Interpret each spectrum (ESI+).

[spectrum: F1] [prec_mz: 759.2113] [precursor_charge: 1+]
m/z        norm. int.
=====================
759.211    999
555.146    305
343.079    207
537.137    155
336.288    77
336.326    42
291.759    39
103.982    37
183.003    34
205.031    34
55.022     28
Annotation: C34H40NaO18+; most likely C34H40O18 as [M+Na]+. No structure assigned. Another ion of the same compound would help confirm this. tR 5.4 min.
Assigned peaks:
  343.079: C16H16NaO7+
  555.146: C26H28NaO12+
  759.211: precursor

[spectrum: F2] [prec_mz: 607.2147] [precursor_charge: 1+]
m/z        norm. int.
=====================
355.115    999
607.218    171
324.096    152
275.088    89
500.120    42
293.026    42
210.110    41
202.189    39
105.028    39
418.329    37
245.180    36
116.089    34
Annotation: No confident match or formula. tR 4.8 min.

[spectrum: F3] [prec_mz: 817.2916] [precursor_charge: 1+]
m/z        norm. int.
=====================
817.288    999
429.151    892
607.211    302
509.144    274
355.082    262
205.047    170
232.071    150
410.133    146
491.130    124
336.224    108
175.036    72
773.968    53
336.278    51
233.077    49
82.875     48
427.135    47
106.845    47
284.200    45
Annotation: C38H50NaO18+; most likely C38H50O18 as [M+Na]+. No structure assigned. A better scan would help confirm this. tR 4.6 min.
Candidates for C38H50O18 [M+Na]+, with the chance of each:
  COc1cc(C(O)C(CO)Oc2c(OC)cc(C(O)C(CO)Oc3c(OC)cc(C=CCO)cc3OC)cc2OC)ccc1OC1OC(CO)C(O)C(O)C1O (in silico): 0.10
  something else: 0.90
Assigned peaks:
  175.036: C8H8NaO3+
  205.047: C9H10NaO4+
  232.071: C11H13NaO4+•
  355.082: C19H15O7+
  410.133: C21H23NaO7+•
  429.151: C21H26NaO8+
  491.130: C25H24NaO9+
  817.288: precursor

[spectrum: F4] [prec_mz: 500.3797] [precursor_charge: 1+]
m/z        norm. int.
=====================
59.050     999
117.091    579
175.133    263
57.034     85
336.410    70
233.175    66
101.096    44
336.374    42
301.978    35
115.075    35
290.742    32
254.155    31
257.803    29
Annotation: [M+NH4]+ of C24H50O9, probably PPG (8), CC(O)COC(C)COC(C)COC(C)COC(C)COC(C)COC(C)COC(C)CO. Class: Organooxygen compounds. tR 6.6 min.
Candidates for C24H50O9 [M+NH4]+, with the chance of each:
  PPG (8), CC(O)COC(C)COC(C)COC(C)COC(C)COC(C)COC(C)COC(C)CO: 0.72
  CC(O)COC(C)COC(C)COC(C)COCC(C)OCC(C)OCC(C)OCC(C)O: 0.06
  something else: 0.22
Assigned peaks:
  57.034: C3H5O+
  59.050: C3H7O+
  101.096: C6H13O+
  117.091: C6H13O2+
  175.133: C9H19O3+
  233.175: C12H25O4+

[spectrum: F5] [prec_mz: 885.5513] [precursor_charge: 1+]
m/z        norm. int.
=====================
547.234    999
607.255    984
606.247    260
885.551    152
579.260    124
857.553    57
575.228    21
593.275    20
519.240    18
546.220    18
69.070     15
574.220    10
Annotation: [M+H]+ of C55H72N4O6; a weak lead is Pheophytin-b, C=Cc1c(C)c2cc3nc(c4c5[nH]c(cc6nc(cc1[nH]2)C(C=O)=C6CC)c(C)c5C(=O)C4C(=O)OC)C(CCC(=O)OCC=C(C)CCCC(C)CCCC(C)CCCC(C)C)C3C or something close to it. Class: Tetrapyrroles and derivatives. tR 7.7 min.
Candidates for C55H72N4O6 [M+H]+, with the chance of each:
  Pheophytin-b, C=Cc1c(C)c2cc3nc(c4c5[nH]c(cc6nc(cc1[nH]2)C(C=O)=C6CC)c(C)c5C(=O)C4C(=O)OC)C(CCC(=O)OCC=C(C)CCCC(C)CCCC(C)CCCC(C)C)C3C: 0.67
  something else: 0.33
Assigned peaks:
  547.234: C33H31N4O4+
  579.260: C34H35N4O5+
  606.247: C35H34N4O6+•
  607.255: C35H35N4O6+
  885.551: precursor

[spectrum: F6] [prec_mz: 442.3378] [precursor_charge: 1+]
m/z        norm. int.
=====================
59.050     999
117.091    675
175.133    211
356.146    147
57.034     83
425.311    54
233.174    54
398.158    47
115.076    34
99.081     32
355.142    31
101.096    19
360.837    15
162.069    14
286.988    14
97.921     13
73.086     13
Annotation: [M+NH4]+ of C21H44O8, probably PPG (7), CC(O)COC(C)COC(C)COC(C)COC(C)COC(C)COC(C)CO. Class: Organooxygen compounds. tR 6.1 min.
Candidates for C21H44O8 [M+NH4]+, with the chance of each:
  PPG (7), CC(O)COC(C)COC(C)COC(C)COC(C)COC(C)COC(C)CO: 0.85
  CC(O)COCC(C)OCC(C)OCC(C)OCC(C)OCC(C)OCC(C)O: 0.03
  something else: 0.12
Assigned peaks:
  57.034: C3H5O+
  59.050: C3H7O+
  117.091: C6H13O2+
  175.133: C9H19O3+
  233.174: C12H25O4+
  425.311: C21H45O8+ (NH3 lost)

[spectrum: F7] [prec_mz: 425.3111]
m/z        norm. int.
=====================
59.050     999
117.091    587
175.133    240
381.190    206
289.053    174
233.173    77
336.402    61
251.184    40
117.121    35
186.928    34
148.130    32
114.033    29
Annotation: [M+H]+ of C21H44O8, probably PPG (7), CC(O)COC(C)COC(C)COC(C)COC(C)COC(C)COC(C)CO. A better scan would help confirm this. tR 6.2 min.
Candidates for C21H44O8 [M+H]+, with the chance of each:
  PPG (7), CC(O)COC(C)COC(C)COC(C)COC(C)COC(C)COC(C)CO: 0.77
  CC(O)COCC(C)OCC(C)OCC(C)OCC(C)OCC(C)OCC(C)O: 0.09
  something else: 0.14
Assigned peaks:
  59.050: C3H7O+
  117.091: C6H13O2+
  175.133: C9H19O3+

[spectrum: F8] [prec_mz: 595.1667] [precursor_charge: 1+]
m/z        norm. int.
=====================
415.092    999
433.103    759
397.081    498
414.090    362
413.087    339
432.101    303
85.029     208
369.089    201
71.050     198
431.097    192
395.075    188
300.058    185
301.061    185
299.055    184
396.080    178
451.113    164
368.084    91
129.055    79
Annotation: Composition C27H31O15+; not identified further. A better scan would help confirm this. Some main peaks are unassigned, so the spectrum may be mixed. tR 4.7 min.

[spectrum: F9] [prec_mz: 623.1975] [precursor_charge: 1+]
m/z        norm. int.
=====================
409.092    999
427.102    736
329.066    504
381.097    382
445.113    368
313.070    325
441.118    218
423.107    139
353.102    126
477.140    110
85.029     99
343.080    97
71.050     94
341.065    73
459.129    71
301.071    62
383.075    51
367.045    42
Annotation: C29H35O15+; most likely C29H34O15 as [M+H]+. No structure assigned. Class: Flavonoids. tR 5.5 min.
Assigned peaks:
  71.050: C4H7O+
  85.029: C4H5O2+
  301.071: C16H13O6+
  313.070: C17H13O6+
  329.066: C17H13O7+
  341.065: C18H13O7+
  343.080: C18H15O7+
  353.102: C20H17O6+
  381.097: C21H17O7+
  383.075: C20H15O8+
  427.102: C22H19O9+
  441.118: C23H21O9+
  445.113: C22H21O10+
  459.129: C23H23O10+
  477.140: C23H25O11+

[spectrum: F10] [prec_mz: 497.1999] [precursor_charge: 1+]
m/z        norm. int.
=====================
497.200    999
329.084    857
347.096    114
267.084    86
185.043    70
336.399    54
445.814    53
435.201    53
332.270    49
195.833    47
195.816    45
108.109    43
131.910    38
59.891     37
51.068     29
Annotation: Ion formula probably C22H34NaO11+. tR 6.1 min.
Assigned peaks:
  185.043: C6H10NaO5+
  267.084: C11H16NaO6+
  329.084: C12H18NaO9+
  347.096: C12H20NaO10+
  435.201: C21H32NaO8+ (CH2O3 lost)
  497.200: precursor

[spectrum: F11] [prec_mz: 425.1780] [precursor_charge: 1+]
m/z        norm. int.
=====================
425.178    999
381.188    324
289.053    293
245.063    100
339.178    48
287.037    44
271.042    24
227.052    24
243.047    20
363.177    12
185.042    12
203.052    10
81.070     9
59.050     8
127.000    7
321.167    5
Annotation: [M+Na]+ of C19H30O9; a weak lead is C=CC(C)(CCC=C(C)C)OC1OC(COC(=O)CC(=O)O)C(O)C(O)C1O or something close to it. tR 6.2 min.
Candidates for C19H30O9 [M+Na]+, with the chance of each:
  C=CC(C)(CCC=C(C)C)OC1OC(COC(=O)CC(=O)O)C(O)C(O)C1O: 0.40
  CC(C)=CCCC(C)=CCOC1OC(COC(=O)CC(=O)O)C(O)C(O)C1O: 0.19
  something else: 0.41
Assigned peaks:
  227.052: C8H12NaO6+
  243.047: C8H12NaO7+
  245.063: C8H14NaO7+
  271.042: C9H12NaO8+
  287.037: C9H12NaO9+
  289.053: C9H14NaO9+
  339.178: C16H28NaO6+ (C3H2O3 lost)
  381.188: C18H30NaO7+ (CO2 lost)
  425.178: precursor

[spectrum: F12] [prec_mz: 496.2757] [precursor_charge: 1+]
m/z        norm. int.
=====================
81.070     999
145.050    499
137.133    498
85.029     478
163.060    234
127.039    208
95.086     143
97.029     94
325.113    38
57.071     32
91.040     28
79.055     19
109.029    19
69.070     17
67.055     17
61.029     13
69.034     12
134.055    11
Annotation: [M+NH4]+ of C22H38O11; a weak lead is Jasminoside N, CC(C)=CCCC(C)=CCOC1OC(COC2OC(CO)C(O)C(O)C2O)C(O)C(O)C1O or something close to it. Class: Prenol lipids. tR 5.3 min.
Candidates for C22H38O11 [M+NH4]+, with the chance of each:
  Jasminoside N, CC(C)=CCCC(C)=CCOC1OC(COC2OC(CO)C(O)C(O)C2O)C(O)C(O)C1O: 0.12
  C=CC(C)(CCC=C(C)C)OC1OC(CO)C(OC2OC(CO)C(O)C(O)C2O)C(O)C1O: 0.09
  CC(C)=CCCC(C)=CCOC1OC(CO)C(OC2OC(CO)C(O)C(O)C2O)C(O)C1O: 0.06
  C=CC(C)(CCC=C(C)C)OC1OC(COC2OC(CO)C(O)C(O)C2O)C(O)C(O)C1O (in silico): 0.03
  something else: 0.70
Assigned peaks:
  81.070: C6H9+
  85.029: C4H5O2+
  95.086: C7H11+
  97.029: C5H5O2+
  127.039: C6H7O3+
  137.133: C10H17+
  145.050: C6H9O4+
  163.060: C6H11O5+

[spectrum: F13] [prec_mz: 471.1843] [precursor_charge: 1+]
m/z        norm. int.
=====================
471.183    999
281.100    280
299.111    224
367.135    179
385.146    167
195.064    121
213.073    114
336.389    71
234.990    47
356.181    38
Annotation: [M+Na]+ of C20H32O11, probably CC(O)CC(=O)OC(C)CC(=O)OC(C)CC(=O)OC(C)CC(=O)OC(C)CC(=O)O. Class: Carboxylic acids and derivatives. tR 6.3 min.
Candidates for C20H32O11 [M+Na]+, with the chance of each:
  CC(O)CC(=O)OC(C)CC(=O)OC(C)CC(=O)OC(C)CC(=O)OC(C)CC(=O)O: 0.78
  something else: 0.22
Assigned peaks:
  195.064: C8H12NaO4+
  213.073: C8H14NaO5+
  281.100: C12H18NaO6+
  367.135: C16H24NaO8+
  385.146: C16H26NaO9+ (C4H6O2 lost)
  471.183: precursor

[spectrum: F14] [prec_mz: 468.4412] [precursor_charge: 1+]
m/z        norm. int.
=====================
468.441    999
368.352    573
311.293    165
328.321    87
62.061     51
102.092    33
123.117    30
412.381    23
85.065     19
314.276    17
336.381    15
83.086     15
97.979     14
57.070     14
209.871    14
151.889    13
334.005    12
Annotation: Likely CCCCCCCCCCCCCCCCCC(=O)OCCN1C(C)(C)CC(O)CC1(C)C or a close isomer (C29H57NO3, [M+H]+). Class: Fatty Acyls. tR 7.7 min.
Candidates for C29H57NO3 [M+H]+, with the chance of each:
  CCCCCCCCCCCCCCCCCC(=O)OCCN1C(C)(C)CC(O)CC1(C)C: 0.71
  something else: 0.29
Assigned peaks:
  62.061: C2H8NO+
  102.092: C5H12NO+
  123.117: C9H15+
  328.321: C20H42NO2+
  368.352: C23H46NO2+
  412.381: C25H50NO3+ (C4H8 lost)
  468.441: precursor

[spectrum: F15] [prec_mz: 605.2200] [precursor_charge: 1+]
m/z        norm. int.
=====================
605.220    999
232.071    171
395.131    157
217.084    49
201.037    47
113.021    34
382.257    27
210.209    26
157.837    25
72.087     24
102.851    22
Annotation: C28H38NaO13+; most likely C28H38O13 as [M+Na]+. No structure assigned. tR 4.7 min.
Candidates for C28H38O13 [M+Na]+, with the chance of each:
  COc1cc(C=CCO)cc(OC)c1OC(C)C(O)c1cc(OC)c(OC2OC(CO)C(O)C(O)C2O)c(OC)c1: 0.46
  something else: 0.54
Assigned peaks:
  113.021: C3H6NaO3+
  201.037: C6H10NaO6+
  217.084: C11H14NaO3+
  232.071: C11H13NaO4+•
  395.131: C17H24NaO9+
  605.220: precursor

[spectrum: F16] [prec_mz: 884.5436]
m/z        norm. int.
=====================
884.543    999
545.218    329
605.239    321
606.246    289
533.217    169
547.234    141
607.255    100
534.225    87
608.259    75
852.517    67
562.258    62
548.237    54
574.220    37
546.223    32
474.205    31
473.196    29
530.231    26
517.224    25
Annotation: Ion formula probably C55H71N4O6+. What was isolated is the M+1 isotope of that ion. tR 7.9 min.

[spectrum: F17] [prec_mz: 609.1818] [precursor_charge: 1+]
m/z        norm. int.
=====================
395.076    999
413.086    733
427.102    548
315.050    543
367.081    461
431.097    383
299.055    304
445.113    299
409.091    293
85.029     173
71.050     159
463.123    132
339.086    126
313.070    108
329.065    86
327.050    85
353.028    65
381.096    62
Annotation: C28H33O15+; most likely C28H32O15 as [M+H]+. No structure assigned. Class: Flavonoids. tR 5.1 min.
Assigned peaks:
  71.050: C4H7O+
  85.029: C4H5O2+
  299.055: C16H11O6+
  313.070: C17H13O6+
  315.050: C16H11O7+
  327.050: C17H11O7+
  329.065: C17H13O7+
  339.086: C19H15O6+
  367.081: C20H15O7+
  381.096: C21H17O7+
  413.086: C21H17O9+
  427.102: C22H19O9+
  431.097: C21H19O10+
  445.113: C22H21O10+
  463.123: C22H23O11+

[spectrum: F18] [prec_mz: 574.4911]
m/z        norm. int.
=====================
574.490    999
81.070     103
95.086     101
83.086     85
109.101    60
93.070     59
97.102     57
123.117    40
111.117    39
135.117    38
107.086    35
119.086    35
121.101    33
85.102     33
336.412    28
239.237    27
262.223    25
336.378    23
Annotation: Ion formula probably C37H65O4+. tR 7.2 min.

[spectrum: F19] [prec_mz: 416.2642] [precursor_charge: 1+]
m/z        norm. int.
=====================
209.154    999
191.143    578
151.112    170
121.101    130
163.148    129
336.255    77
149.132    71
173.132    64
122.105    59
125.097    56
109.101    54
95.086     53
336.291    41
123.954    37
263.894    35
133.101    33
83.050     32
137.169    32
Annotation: C21H38NO7+; most likely C21H34O7 as [M+NH4]+. No structure assigned. tR 4.7 min.
Assigned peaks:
  95.086: C7H11+
  109.101: C8H13+
  121.101: C9H13+
  125.097: C8H13O+
  149.132: C11H17+
  151.112: C10H15O+
  163.148: C12H19+
  173.132: C13H17+
  191.143: C13H19O+
  209.154: C13H21O2+
  336.255: C20H34NO3+ (CH4O4 lost)

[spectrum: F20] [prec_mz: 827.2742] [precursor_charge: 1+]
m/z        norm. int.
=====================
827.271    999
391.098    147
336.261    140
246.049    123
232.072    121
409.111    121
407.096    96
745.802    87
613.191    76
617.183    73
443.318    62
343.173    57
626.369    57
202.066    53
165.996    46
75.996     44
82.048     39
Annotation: C39H48NaO18+; most likely C39H48O18 as [M+Na]+. No structure assigned. Class: Lignan glycosides. A better scan would help confirm this. tR 5.2 min.
Assigned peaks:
  232.072: C11H13NaO4+•
  246.049: C11H11NaO5+•
  343.173: C15H28NaO7+
  409.111: C17H22NaO10+
  443.318: C28H43O4+
  617.183: C28H34NaO14+
  827.271: precursor

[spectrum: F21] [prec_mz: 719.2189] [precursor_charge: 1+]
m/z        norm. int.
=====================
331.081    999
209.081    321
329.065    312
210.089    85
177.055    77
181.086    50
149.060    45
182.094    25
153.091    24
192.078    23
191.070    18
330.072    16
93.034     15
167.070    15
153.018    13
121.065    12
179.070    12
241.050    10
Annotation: Ion formula probably C34H39O17+. tR 5.4 min.
Assigned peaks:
  149.060: C9H9O2+
  177.055: C10H9O3+
  181.086: C10H13O3+
  209.081: C11H13O4+
  329.065: C17H13O7+
  331.081: C17H15O7+

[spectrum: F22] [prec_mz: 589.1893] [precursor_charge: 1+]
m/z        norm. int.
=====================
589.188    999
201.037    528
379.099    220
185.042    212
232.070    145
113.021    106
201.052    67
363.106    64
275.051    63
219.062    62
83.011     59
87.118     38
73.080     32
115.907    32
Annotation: C27H34NaO13+; most likely C27H34O13 as [M+Na]+. No structure assigned. tR 4.6 min.
Assigned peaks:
  83.011: C2H4NaO2+
  87.118: C6H15+
  113.021: C3H6NaO3+
  185.042: C6H10NaO5+
  201.037: C6H10NaO6+
  201.052: C10H10NaO3+
  219.062: C10H12NaO4+
  232.070: C11H13NaO4+•
  363.106: C16H20NaO8+
  379.099: C16H20NaO9+
  589.188: precursor

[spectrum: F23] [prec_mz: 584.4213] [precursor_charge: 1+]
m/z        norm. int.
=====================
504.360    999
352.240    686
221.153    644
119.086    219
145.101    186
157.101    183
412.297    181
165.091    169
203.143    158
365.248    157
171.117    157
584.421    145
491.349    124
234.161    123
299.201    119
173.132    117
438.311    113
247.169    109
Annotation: Low-mass fragments fit 173.132 C13H17+, 171.117 C13H15+, 157.101 C12H13+, 145.101 C11H13+, 119.086 C9H11+. Tentative formulas, best first: C38H54N3O2+, score 0.11. tR 7.6 min.

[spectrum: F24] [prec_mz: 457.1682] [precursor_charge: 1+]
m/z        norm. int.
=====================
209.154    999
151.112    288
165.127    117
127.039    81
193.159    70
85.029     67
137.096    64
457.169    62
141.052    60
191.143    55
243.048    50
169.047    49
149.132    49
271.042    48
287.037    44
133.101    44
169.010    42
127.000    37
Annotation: C19H30NaO11+; most likely C19H30O11 as [M+Na]+. No structure assigned. Another ion of the same compound would help confirm this. tR 5.0 min.
Assigned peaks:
  85.029: C4H5O2+
  127.039: C6H7O3+
  133.101: C10H13+
  137.096: C9H13O+
  141.052: C5H10NaO3+
  149.132: C11H17+
  151.112: C10H15O+
  165.127: C11H17O+
  169.010: C5H6NaO5+
  169.047: C6H10NaO4+
  191.143: C13H19O+
  193.159: C13H21O+
  209.154: C13H21O2+
  243.048: C8H12NaO7+
  271.042: C9H12NaO8+
  287.037: C9H12NaO9+
  457.169: precursor

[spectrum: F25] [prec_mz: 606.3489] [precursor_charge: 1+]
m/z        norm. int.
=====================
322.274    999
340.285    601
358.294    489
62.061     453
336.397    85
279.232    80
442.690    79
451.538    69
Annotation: Ion formula probably C29H52NO12+. A better scan would help confirm this. tR 5.9 min.
Assigned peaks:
  279.232: C18H31O2+
  322.274: C20H36NO2+
  340.285: C20H38NO3+
  358.294: C20H40NO4+

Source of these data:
Sample origin: Cymbopogon citratus
Mass spectrometer: Orbitrap Fusion
Study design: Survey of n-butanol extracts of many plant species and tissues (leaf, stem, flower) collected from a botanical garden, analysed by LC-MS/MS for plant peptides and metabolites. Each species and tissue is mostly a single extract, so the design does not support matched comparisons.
Material: leaf
Setting: botanical garden, adult live plants
Project: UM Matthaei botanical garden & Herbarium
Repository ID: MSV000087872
